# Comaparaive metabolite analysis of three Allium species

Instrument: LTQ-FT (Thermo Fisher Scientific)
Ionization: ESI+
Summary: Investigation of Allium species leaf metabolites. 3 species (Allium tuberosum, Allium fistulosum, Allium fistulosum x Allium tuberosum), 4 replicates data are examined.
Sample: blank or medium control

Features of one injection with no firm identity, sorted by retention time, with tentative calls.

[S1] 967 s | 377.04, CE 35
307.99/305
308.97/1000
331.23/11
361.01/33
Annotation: Reads as inorganic or metal-containing ion. A better scan would help confirm this.

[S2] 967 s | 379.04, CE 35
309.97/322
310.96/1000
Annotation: Reads as inorganic or metal-containing ion. A better scan would help confirm this.

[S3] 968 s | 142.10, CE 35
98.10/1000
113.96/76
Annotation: Tentative composition C6H12N3O+.

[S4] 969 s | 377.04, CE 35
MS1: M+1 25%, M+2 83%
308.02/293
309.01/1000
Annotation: Reads as inorganic or metal-containing ion. A better scan would help confirm this.

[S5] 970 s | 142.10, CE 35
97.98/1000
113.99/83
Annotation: Tentative composition C6H12N3O+. A better scan would help confirm this.

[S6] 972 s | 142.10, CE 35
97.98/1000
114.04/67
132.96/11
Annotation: Tentative composition C6H12N3O+. A better scan would help confirm this.

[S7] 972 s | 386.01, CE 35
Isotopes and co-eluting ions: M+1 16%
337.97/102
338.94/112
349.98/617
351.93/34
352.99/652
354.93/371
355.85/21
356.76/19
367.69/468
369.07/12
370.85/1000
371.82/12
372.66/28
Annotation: Reads as inorganic or metal-containing ion.

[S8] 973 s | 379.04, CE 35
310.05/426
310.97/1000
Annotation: Reads as inorganic or metal-containing ion. A better scan would help confirm this.

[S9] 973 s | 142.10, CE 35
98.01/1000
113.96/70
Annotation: Tentative composition C6H12N3O+. A better scan would help confirm this.

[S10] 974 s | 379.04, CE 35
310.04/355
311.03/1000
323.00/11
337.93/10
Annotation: Reads as inorganic or metal-containing ion. A better scan would help confirm this.

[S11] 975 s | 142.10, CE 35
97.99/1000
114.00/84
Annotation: Ion formula C6H12N3O+; adduct and structure open. A better scan would help confirm this.

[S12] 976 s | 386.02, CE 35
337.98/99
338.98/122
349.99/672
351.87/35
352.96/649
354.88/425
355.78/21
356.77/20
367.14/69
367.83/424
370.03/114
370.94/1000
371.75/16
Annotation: Reads as inorganic or metal-containing ion.

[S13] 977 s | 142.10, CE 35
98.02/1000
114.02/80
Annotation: Ion formula C6H12N3O+; adduct and structure open. A better scan would help confirm this.

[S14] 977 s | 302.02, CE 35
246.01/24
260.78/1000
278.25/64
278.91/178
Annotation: Reads as inorganic or metal-containing ion.

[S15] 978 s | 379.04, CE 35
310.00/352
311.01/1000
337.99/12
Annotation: Reads as inorganic or metal-containing ion. A better scan would help confirm this.

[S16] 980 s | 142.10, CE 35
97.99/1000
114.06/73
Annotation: Tentative composition C6H12N3O+. A better scan would help confirm this.

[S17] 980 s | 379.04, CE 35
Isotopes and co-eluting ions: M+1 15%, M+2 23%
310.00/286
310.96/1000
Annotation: Reads as inorganic or metal-containing ion. A better scan would help confirm this.

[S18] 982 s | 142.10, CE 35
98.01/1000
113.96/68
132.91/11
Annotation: Tentative composition C6H12N3O+.

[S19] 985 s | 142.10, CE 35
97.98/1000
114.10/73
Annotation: Tentative composition C6H12N3O+.

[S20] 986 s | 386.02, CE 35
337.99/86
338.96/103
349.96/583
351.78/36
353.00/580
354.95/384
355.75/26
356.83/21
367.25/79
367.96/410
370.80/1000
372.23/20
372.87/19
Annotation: Reads as inorganic or metal-containing ion.

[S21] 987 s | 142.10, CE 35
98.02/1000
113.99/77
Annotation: Tentative composition C6H12N3O+. A better scan would help confirm this.

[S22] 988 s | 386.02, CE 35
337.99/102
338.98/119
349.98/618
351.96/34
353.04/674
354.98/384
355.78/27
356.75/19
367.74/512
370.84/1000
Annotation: Reads as inorganic or metal-containing ion.
